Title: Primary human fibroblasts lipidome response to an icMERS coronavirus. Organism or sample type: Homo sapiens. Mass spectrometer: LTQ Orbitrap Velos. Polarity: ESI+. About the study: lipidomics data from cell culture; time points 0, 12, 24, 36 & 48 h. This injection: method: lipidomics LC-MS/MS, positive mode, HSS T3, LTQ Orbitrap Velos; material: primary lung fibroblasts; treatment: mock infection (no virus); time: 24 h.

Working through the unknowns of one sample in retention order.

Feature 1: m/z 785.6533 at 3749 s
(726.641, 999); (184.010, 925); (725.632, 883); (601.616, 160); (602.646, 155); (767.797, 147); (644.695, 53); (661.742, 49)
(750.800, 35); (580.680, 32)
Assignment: Ion formula probably C45H90N2O6P+. (p = 0.83).
Peak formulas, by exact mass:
  725.632 C43H86N2O4P+

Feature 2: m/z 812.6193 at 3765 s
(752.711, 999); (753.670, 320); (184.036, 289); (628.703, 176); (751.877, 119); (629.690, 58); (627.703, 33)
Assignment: The ion is C46H87NO8P+. This scan alone may not settle the call. Some main peaks are unassigned, so the spectrum may be mixed.

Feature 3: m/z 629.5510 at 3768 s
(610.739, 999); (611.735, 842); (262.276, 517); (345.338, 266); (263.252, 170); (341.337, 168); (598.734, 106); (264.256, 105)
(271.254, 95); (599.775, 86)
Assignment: Ion formula probably C41H73O4+. Some main peaks are unassigned, so the spectrum may be mixed.

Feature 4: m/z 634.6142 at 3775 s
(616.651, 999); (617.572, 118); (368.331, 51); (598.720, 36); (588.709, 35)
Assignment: Likely inorganic or metal-containing ion. (p = 0.65)

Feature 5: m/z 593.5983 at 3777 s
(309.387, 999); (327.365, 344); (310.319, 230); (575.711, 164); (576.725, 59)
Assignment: The ion is C38H77N2O2+. This scan alone may not settle the call. Some main peaks are unassigned, so the spectrum may be mixed.

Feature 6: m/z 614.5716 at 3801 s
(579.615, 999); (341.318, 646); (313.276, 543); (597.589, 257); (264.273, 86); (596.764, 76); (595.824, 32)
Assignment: Ion formula probably C37H76NO5+. This scan alone may not settle the call. Some main peaks are unassigned, so the spectrum may be mixed.

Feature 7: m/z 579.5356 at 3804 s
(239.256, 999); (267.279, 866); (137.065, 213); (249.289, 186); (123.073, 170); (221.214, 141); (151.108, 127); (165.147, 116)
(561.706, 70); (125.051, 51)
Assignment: The ion is C37H71O4+. This scan alone may not settle the call.

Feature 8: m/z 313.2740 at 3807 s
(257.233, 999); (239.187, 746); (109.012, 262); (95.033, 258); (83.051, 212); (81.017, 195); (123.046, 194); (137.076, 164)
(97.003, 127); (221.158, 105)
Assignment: Ion formula probably C19H37O3+. This scan alone may not settle the call. Some main peaks are unassigned, so the spectrum may be mixed.

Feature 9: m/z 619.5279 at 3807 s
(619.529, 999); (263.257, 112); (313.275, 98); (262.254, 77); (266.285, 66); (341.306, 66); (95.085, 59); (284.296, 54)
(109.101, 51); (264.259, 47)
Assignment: The ion is C37H72NaO5+. This scan alone may not settle the call.

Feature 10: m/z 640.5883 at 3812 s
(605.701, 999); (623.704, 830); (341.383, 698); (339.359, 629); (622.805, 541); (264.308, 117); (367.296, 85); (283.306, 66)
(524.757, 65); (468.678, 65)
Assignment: Ion formula probably C39H78NO5+. Some main peaks are unassigned, so the spectrum may be mixed.

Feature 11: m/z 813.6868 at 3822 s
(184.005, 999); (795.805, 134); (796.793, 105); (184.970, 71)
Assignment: Ion formula probably C47H94N2O6P+. This scan alone may not settle the call. Some main peaks are unassigned, so the spectrum may be mixed.

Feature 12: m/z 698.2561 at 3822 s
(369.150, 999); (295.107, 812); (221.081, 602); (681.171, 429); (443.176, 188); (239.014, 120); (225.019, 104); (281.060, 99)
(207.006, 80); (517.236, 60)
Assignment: Likely siloxane background ion. This scan alone may not settle the call. (p = 0.93)

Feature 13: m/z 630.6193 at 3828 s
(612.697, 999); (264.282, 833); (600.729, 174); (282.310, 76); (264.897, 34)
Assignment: The ion is C42H80NO2+. This scan alone may not settle the call. Some main peaks are unassigned, so the spectrum may be mixed.

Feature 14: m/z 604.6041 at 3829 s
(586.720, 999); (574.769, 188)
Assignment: The ion is C40H78NO2+. This scan alone may not settle the call. Some main peaks are unassigned, so the spectrum may be mixed.

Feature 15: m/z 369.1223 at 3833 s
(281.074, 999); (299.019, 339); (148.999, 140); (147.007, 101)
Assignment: Likely siloxane background ion. This scan alone may not settle the call. (p = 0.93)
